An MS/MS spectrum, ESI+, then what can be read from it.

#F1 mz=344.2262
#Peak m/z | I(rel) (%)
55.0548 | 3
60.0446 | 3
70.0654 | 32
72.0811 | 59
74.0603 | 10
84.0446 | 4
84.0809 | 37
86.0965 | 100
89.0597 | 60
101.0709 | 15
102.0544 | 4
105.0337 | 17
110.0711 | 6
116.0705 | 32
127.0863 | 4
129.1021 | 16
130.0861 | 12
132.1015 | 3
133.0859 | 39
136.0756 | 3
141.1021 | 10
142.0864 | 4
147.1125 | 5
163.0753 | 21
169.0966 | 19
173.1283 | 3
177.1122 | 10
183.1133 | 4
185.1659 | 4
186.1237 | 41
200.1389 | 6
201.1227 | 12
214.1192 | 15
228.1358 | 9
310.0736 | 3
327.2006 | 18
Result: Best ion formula, uncertain: C14H34NO8+. This scan alone may not settle the call. Confidence 0.83. Retention 1.8 min.
Peak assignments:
- 327.2006 C14H31O8+ (loss of NH3)
- 177.1122 C8H17O4+
- 163.0753 C10H11O2+
- 133.0859 C6H13O3+
- 105.0337 C7H5O+
- 89.0597 C4H9O2+

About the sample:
Sample origin: Mus musculus
MS platform: Q Exactive
Material: feces
Strain: C57BL/6N
Method: C18 UHPLC, Q Exactive, positive mode
Data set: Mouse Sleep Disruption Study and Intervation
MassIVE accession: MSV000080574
